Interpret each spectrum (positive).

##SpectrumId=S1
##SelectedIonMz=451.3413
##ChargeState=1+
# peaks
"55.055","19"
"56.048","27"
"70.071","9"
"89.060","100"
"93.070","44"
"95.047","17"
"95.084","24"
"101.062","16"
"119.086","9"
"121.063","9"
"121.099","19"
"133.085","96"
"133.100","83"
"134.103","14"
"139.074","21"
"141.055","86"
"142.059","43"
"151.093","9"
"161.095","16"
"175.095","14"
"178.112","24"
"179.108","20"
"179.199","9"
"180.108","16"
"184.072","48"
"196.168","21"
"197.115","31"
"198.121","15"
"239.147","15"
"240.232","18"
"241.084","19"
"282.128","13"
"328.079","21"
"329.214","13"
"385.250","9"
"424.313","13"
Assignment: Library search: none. Formula: undetermined. Fragments with one fitting formula: 141.055 C7H9O3+, 119.086 C9H11+, 93.070 C7H9+, 89.060 C4H9O2+, 55.055 C4H7+. Commonly read as 89.060 (polyethylene glycol unit), though other structures fit. It comes off at 8.0 min.

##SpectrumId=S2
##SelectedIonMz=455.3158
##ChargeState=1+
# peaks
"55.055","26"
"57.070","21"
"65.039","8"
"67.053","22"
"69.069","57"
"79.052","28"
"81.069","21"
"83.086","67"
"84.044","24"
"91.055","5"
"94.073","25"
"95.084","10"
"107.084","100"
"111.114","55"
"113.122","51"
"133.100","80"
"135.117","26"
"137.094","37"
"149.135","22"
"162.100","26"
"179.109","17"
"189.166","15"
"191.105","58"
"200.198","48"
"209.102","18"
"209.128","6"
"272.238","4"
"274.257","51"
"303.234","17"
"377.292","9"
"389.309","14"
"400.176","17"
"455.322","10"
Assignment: Tentative composition C29H43O4+. A better scan would help confirm this. Some main peaks are unassigned, so the spectrum may be mixed. It comes off at 7.8 min.

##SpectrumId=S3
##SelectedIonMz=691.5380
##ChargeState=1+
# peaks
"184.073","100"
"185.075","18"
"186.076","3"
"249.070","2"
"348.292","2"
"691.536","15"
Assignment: Likely formula C37H75N2O7P ([M+H]+, ion C37H76N2O7P+). (p = 0.77). It comes off at 7.0 min.

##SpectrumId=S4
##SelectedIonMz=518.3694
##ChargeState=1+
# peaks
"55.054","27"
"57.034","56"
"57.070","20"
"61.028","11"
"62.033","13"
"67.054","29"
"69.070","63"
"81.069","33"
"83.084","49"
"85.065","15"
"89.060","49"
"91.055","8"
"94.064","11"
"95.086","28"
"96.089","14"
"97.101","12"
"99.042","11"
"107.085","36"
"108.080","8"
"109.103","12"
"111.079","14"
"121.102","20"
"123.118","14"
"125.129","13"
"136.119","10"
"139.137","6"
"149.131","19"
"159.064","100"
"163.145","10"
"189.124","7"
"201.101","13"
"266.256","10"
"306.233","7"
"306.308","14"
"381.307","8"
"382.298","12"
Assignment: Composition C27H52NO8+; not identified further. (p = 0.99). It comes off at 7.9 min.
Assigned peaks: 123.118 = C9H15+; 121.102 = C9H13+; 111.079 = C7H11O+; 107.085 = C8H11+; 97.101 = C7H13+; 95.086 = C7H11+; 91.055 = C7H7+; 85.065 = C5H9O+; 81.069 = C6H9+; 69.070 = C5H9+; 67.054 = C5H7+; 61.028 = C2H5O2+; 57.070 = C4H9+; 57.034 = C3H5O+; 55.054 = C4H7+

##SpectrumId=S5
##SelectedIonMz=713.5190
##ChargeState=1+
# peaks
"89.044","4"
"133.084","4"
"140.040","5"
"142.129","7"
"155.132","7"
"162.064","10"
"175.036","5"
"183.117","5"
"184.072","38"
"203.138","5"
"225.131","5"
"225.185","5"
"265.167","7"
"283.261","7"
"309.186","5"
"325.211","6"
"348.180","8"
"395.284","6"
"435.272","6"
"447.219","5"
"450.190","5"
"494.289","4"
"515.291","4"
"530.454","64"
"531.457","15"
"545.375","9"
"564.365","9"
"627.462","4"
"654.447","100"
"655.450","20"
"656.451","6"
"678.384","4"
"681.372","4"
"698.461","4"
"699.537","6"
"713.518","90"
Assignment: A weak lead: SM 32:1;O3, C37H75N2O7P, [M+Na]+. A better scan would help confirm this. (p = 0.68). It comes off at 7.0 min.
Assigned peaks: 713.518 = C37H75N2NaO7P+ (precursor); 654.447 = C34H66NNaO7P+ (loss of C3H9N); 309.186 = C21H25O2+; 225.185 = C14H25O2+; 203.138 = C9H19N2O3+; 183.117 = C14H15+

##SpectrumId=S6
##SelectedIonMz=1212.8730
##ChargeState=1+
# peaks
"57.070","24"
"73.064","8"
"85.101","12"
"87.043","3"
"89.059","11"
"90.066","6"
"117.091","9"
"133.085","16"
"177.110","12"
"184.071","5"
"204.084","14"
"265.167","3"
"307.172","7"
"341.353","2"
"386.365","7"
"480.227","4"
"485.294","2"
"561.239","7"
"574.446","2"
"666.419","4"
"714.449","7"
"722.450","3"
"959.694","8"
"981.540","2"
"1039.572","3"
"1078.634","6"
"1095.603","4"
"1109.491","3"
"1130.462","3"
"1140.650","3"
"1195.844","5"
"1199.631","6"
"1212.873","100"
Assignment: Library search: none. Formula: undetermined. Losses from the precursor: NH3 to 1195.844. Fragments with one fitting formula: 89.059 C4H9O2+, 85.101 C6H13+, 57.070 C4H9+. Commonly read as 89.059 (polyethylene glycol unit), though other structures fit. It comes off at 8.3 min.

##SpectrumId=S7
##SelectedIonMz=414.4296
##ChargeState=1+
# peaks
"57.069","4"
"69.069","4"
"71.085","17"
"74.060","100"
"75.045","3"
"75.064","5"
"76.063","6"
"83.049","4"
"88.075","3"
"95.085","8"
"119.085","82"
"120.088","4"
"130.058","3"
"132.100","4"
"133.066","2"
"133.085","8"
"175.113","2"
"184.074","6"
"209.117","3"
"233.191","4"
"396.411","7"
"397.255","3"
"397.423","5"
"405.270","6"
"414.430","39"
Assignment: Tentative composition C26H56NO2+. (p = 0.85). It comes off at 6.9 min.
Assigned peaks: 414.430 = C26H56NO2+ (precursor); 95.085 = C7H11+; 83.049 = C5H7O+; 74.060 = C3H8NO+; 71.085 = C5H11+

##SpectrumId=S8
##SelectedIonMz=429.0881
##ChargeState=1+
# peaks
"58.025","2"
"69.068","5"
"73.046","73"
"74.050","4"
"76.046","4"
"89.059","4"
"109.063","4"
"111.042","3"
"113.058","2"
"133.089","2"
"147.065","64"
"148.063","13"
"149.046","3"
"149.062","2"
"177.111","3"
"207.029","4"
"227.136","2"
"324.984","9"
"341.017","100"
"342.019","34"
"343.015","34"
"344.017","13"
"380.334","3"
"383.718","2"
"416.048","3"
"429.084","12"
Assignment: Reads as siloxane background ion. (p = 0.95). It comes off at 7.9 min.

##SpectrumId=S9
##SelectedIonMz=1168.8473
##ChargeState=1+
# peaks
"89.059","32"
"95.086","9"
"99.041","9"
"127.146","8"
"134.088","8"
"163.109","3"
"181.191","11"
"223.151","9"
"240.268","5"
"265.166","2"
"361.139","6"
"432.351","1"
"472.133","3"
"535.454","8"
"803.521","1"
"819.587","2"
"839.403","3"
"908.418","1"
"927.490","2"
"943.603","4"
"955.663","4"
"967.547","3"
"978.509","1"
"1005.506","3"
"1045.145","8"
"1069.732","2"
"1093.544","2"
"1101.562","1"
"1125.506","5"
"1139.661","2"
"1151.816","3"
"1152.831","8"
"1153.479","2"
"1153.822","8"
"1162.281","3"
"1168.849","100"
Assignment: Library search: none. Formula: undetermined. Fragments with one fitting formula: 95.086 C7H11+, 89.059 C4H9O2+. Commonly read as 89.059 (polyethylene glycol unit), though other structures fit. It comes off at 8.4 min.

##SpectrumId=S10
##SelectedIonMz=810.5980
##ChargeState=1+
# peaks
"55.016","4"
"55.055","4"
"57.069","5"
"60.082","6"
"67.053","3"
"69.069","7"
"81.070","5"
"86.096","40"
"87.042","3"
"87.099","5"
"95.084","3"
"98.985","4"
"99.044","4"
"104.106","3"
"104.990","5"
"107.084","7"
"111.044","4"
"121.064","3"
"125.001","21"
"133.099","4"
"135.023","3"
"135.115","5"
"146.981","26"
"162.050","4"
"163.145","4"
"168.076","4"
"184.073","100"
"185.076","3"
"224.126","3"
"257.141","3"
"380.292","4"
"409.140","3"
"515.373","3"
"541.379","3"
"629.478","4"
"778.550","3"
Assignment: Likely formula C46H84NO8P ([M+H]+, ion C46H85NO8P+). (p = 0.89). It comes off at 8.1 min.
Assigned peaks: 380.292 = C19H43NO4P+; 99.044 = C5H7O2+; 86.096 = C5H12N+; 81.070 = C6H9+; 69.069 = C5H9+; 60.082 = C3H10N+; 57.069 = C4H9+

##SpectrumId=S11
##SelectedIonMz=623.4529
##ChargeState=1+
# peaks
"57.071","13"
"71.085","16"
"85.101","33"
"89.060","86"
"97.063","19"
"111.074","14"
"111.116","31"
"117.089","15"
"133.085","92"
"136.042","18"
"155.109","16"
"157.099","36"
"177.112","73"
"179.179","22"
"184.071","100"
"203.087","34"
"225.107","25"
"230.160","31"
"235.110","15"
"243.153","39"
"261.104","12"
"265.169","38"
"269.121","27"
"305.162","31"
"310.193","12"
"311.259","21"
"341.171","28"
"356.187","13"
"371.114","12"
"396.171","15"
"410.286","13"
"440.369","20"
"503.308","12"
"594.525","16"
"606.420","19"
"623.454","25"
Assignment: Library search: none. Formula: undetermined. Fragments with one fitting formula: 111.116 C8H15+, 89.060 C4H9O2+, 85.101 C6H13+, 71.085 C5H11+, 57.071 C4H9+. Commonly read as 89.060 (polyethylene glycol unit), though other structures fit. It comes off at 6.9 min.

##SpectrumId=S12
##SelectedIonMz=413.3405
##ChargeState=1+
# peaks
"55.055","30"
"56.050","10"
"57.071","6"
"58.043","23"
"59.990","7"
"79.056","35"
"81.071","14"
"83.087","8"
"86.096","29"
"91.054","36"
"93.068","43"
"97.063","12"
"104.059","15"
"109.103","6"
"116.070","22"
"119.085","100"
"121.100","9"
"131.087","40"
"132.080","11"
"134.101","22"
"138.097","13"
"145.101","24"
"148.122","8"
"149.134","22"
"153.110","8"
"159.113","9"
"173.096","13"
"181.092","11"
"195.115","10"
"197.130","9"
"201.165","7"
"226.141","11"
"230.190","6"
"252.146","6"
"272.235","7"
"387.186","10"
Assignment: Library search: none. Formula: undetermined. Fragments with one fitting formula: 145.101 C11H13+, 132.080 C9H10N+, 119.085 C9H11+, 91.054 C7H7+, 86.096 C5H12N+, 81.071 C6H9+, 56.050 C3H6N+, 55.055 C4H7+. Commonly read as 91.054 (benzyl or tropylium), though other structures fit. It comes off at 7.7 min.

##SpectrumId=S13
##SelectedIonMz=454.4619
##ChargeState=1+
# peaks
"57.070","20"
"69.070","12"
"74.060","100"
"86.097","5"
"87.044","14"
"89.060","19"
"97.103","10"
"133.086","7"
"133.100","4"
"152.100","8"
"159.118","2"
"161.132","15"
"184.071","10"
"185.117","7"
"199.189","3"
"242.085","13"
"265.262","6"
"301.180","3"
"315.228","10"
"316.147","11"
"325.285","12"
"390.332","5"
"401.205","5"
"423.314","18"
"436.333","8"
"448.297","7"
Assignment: Tentative composition C29H60NO2+. (p = 0.74). It comes off at 7.4 min.
Assigned peaks: 161.132 = C12H17+; 87.044 = C4H7O2+; 69.070 = C5H9+; 57.070 = C4H9+

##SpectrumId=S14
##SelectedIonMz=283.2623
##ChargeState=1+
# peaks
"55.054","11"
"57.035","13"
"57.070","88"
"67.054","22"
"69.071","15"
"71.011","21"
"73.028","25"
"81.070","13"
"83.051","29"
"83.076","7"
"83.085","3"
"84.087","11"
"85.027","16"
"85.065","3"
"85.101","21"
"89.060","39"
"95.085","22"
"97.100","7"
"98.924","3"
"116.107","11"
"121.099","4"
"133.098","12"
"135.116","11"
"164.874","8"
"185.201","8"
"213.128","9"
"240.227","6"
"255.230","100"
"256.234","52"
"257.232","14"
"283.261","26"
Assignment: Likely formula C18H34O2 ([M+H]+, ion C18H35O2+). (p = 0.78). It comes off at 7.9 min.
Assigned peaks: 283.261 = C18H35O2+ (precursor); 255.230 = C16H31O2+ (loss of C2H4); 135.116 = C10H15+; 95.085 = C7H11+; 85.101 = C6H13+; 85.027 = C4H5O2+; 81.070 = C6H9+; 73.028 = C3H5O2+; 67.054 = C5H7+; 57.070 = C4H9+; 55.054 = C4H7+

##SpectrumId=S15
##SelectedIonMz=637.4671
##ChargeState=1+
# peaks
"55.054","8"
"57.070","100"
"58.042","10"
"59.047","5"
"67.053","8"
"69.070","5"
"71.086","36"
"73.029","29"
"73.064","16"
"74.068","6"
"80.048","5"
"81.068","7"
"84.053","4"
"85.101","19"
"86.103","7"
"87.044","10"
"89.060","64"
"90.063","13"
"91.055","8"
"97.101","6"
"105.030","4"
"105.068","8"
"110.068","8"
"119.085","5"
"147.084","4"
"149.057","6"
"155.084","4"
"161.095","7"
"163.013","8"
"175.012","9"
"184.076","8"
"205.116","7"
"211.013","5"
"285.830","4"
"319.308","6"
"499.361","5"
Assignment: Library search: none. Formula: undetermined. Fragments with one fitting formula: 119.085 C9H11+, 97.101 C7H13+, 91.055 C7H7+, 89.060 C4H9O2+, 87.044 C4H7O2+, 85.101 C6H13+, 73.029 C3H5O2+, 71.086 C5H11+, 69.070 C5H9+, 57.070 C4H9+, 55.054 C4H7+. Commonly read as 89.060 (polyethylene glycol unit), though other structures fit. It comes off at 8.2 min.

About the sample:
Species: Tunicata
Acquired on: 6545 Q-TOF LC/MS
Preparation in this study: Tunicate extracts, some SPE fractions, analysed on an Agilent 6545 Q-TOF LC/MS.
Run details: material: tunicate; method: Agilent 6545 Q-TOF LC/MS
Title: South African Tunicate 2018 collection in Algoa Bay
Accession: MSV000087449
